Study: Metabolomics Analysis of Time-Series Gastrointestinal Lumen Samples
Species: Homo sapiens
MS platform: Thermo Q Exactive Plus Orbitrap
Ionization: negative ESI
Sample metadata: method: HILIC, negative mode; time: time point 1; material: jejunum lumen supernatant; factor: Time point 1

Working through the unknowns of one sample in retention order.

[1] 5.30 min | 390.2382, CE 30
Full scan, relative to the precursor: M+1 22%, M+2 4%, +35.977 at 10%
(130.0856 100) (C6H12NO2-)
(167.0810 15) (C8H11N2O2-)
(199.1803 10) (C11H23N2O-)
(254.1854 9) (C13H24N3O2-)
(259.1443 10)
(329.2220 6) (C20H29N2O2- (CH3NO2 lost))
(346.2486 7) (C20H32N3O2- (CO2 lost))
(390.2381 86) (precursor)
What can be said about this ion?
Tentatively Phe-Ile-Leu, CCC(C)C(NC(=O)C(N)Cc1ccccc1)C(=O)NC(CC(C)C)C(=O)O or a related isomer (C21H33N3O4, [M-H]-).
Ranked candidates for C21H33N3O4 [M-H]-: 6% Phe-Ile-Leu, CCC(C)C(NC(=O)C(N)Cc1ccccc1)C(=O)NC(CC(C)C)C(=O)O | 4% Phe-Leu-Ile, CCC(C)C(NC(=O)C(CC(C)C)NC(=O)C(N)Cc1ccccc1)C(=O)O | 3% Phe-Leu-Leu, CC(C)CC(NC(=O)C(CC(C)C)NC(=O)C(N)Cc1ccccc1)C(=O)O | 87% something else

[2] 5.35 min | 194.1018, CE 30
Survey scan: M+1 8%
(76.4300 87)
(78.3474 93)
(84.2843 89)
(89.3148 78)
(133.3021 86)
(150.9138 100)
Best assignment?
Ion formula probably C7H16NO5-. A better scan would help confirm this. Much of the strong signal is not assigned to this ion.

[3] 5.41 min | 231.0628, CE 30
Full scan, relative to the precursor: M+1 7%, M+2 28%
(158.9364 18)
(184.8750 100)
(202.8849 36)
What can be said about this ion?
Ion formula C7H16ClO6-; adduct and structure open. This ion alone may not settle the call. Much of the strong signal is not assigned to this ion.

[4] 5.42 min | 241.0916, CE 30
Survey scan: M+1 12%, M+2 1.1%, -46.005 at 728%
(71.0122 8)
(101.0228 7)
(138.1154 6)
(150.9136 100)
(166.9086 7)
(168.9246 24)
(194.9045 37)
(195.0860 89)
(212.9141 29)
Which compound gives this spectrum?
Ion formula C8H17O8-; adduct and structure open. Much of the strong signal is not assigned to this ion.

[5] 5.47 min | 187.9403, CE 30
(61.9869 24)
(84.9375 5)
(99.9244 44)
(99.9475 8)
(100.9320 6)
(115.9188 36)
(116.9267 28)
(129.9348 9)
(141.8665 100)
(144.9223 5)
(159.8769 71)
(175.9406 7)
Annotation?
Likely inorganic or metal-containing ion.

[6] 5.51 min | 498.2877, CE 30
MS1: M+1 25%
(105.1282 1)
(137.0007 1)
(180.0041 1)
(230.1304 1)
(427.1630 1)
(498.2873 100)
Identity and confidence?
Ion formula probably C26H44NO6S-. A better scan would help confirm this.

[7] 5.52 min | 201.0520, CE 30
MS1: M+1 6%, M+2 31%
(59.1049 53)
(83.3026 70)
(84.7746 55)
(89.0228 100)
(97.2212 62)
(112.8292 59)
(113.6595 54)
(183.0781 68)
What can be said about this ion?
Ion formula probably C6H14ClO5-. This ion alone may not settle the call. Much of the strong signal is not assigned to this ion.

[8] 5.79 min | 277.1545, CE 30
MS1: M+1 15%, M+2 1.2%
(71.0367 2)
(91.0539 9) (C7H7-)
(130.0857 45) (C6H12NO2-)
(141.1019 28) (C7H13N2O-)
(190.1154 3)
(209.2219 3)
(216.1382 4) (C14H18NO- (CH3NO2 lost))
(277.1544 100) (precursor)
Which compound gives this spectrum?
Tentatively H-Phe-Leu-OH, CC(C)CC(NC(=O)C(N)Cc1ccccc1)C(=O)O or a related isomer (C15H22N2O3, [M-H]-).
Ranked candidates for C15H22N2O3 [M-H]-: 18% H-Phe-Leu-OH, CC(C)CC(NC(=O)C(N)Cc1ccccc1)C(=O)O | 12% Phenylalanylisoleucine, CCC(C)C(NC(=O)C(N)Cc1ccccc1)C(=O)O | 70% something else

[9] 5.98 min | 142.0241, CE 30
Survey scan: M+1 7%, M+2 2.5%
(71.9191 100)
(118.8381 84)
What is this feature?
Ion formula probably C4H4N3O3-. A better scan would help confirm this.

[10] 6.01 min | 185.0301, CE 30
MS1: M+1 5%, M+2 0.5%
(71.0235 12) (C2H3N2O-)
(97.0026 100) (C3HN2O2- (C2H4N2O2 lost))
(99.0182 23) (C3H3N2O2- (C2H2N2O2 lost))
(114.0292 46) (C3H4N3O2- (C2HNO2 lost))
(140.0085 28) (C4H2N3O3- (CH3NO lost))
(142.0241 69) (C4H4N3O3- (HNCO lost))
Identity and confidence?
Ion formula probably C5H5N4O4-.

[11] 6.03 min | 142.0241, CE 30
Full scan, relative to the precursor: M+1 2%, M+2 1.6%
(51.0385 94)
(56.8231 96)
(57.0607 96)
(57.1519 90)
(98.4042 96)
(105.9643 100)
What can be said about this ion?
Ion formula probably C4H4N3O3-. A better scan would help confirm this. Much of the strong signal is not assigned to this ion.

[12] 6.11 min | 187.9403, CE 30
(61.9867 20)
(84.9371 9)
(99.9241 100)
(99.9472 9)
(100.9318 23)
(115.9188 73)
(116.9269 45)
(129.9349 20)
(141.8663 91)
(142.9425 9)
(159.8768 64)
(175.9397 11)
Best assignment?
Likely inorganic or metal-containing ion.

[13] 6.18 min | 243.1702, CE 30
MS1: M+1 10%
(129.1012 3) (C6H13N2O-)
(130.0856 37) (C6H12NO2-)
(199.1802 34) (C11H23N2O- (CO2 lost))
(243.1702 100) (precursor)
Annotation?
C12H23N2O3-; most likely C12H24N2O3 as [M-H]-. No structure assigned.
Ranked candidates for C12H24N2O3 [M-H]-: 30% Leucylleucine, CC(C)CC(N)C(=O)NC(CC(C)C)C(=O)O | 13% H-Leu-Ile-OH, CCC(C)C(NC(=O)C(N)CC(C)C)C(=O)O | 5% H-Ile-Leu-OH, CCC(C)C(N)C(=O)NC(CC(C)C)C(=O)O | 4% Isoleucylisoleucine, CCC(C)C(N)C(=O)NC(C(=O)O)C(C)CC | 48% something else

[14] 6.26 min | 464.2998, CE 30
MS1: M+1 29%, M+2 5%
(74.0231 37) (C2H4NO2-)
(402.2997 4) (C25H40NO3- (CH2O3 lost))
(464.2995 100) (precursor)
What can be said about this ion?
[M-H]- of C26H43NO6; best candidate, uncertain: glycocholic acid, CC(CCC(=O)NCC(=O)O)C1CCC2C3C(O)CC4CC(O)CCC4(C)C3CC(O)C12C.
Ranked candidates for C26H43NO6 [M-H]-: 59% glycocholic acid, CC(CCC(=O)NCC(=O)O)C1CCC2C3C(O)CC4CC(O)CCC4(C)C3CC(O)C12C | 4% glycohyocholic acid, CC(CCC(=O)NCC(=O)O)C1CCC2C3C(O)C(O)C4CC(O)CCC4(C)C3CCC12C | 37% something else

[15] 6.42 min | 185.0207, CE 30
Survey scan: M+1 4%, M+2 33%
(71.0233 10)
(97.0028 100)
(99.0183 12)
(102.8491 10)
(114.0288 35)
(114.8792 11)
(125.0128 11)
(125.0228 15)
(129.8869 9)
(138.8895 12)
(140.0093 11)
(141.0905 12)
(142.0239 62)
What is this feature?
Unassigned.

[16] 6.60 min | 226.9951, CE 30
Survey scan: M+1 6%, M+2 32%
(71.0122 22) (C3H3O2-)
(99.0071 95) (C4H3O3-)
(111.0073 52) (C5H3O3-)
(112.9864 100) (C4HO4-)
(129.0176 22) (C5H5O4- (CH3ClO3 lost))
(135.9995 9)
(159.0439 10)
(173.0084 38) (C6H5O6- (H3ClO lost))
(214.1196 10)
(226.9945 11) (precursor)
Annotation?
C6H8ClO7-; most likely C6H9ClO7 as [M-H]-. No structure assigned. A better scan would help confirm this.
Ranked candidates: 6% O=C1OC(C(O)CO)C2(O)OC12O as [M+Cl]- | 5% 5-[(1S)-1,2-dihydroxyethyl]-4-hydroperoxyoxolane-2,3-dione, O=C1OC(C(O)CO)C(OO)C1=O as [M+Cl]- | 5% 5-[(1S)-1,2-dihydroxyethyl]-3,3-dihydroxyoxolane-2,4-dione, O=C1OC(C(O)CO)C(=O)C1(O)O as [M+Cl]- | 3% O=C(O)C(O)C(O)C(Cl)C(O)C(=O)O as [M-H]- (in silico) | 81% something else

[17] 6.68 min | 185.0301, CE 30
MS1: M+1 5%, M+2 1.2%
(71.0233 14) (C2H3N2O-)
(97.0027 100) (C3HN2O2- (C2H4N2O2 lost))
(99.0183 25) (C3H3N2O2- (C2H2N2O2 lost))
(114.0294 49) (C3H4N3O2- (C2HNO2 lost))
(138.8893 5)
(140.0086 27) (C4H2N3O3- (CH3NO lost))
(142.0242 58) (C4H4N3O3- (HNCO lost))
What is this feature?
Ion formula probably C5H5N4O4-.

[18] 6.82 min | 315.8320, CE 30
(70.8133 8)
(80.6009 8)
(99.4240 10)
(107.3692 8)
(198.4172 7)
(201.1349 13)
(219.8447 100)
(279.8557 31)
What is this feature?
Likely inorganic or metal-containing ion. A better scan would help confirm this.

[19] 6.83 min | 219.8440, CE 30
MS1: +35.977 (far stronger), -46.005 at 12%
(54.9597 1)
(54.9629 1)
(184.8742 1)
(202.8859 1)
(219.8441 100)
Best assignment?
Likely inorganic or metal-containing ion.

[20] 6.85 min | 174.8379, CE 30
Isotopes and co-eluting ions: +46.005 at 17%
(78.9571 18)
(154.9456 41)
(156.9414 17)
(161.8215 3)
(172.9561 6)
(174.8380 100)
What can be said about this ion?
Likely inorganic or metal-containing ion.

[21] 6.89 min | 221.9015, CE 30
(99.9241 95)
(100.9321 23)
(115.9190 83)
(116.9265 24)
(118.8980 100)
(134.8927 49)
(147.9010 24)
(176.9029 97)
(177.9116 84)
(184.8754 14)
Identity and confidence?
Likely inorganic or metal-containing ion.

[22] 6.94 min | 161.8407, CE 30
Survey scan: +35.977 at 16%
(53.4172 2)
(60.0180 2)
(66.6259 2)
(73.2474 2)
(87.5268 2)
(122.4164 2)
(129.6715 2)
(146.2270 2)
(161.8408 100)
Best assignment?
Likely inorganic or metal-containing ion. A better scan would help confirm this.

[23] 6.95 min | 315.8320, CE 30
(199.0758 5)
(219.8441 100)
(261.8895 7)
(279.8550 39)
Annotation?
Likely inorganic or metal-containing ion.

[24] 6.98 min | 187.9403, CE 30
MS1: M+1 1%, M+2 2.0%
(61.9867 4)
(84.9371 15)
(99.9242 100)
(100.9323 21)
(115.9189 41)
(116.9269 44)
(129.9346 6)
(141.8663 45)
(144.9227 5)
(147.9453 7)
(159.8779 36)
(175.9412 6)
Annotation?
Likely inorganic or metal-containing ion.

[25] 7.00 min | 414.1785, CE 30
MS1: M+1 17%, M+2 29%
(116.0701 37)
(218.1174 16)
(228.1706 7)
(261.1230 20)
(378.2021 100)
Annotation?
Ion formula C19H29ClN3O5-; adduct and structure open.
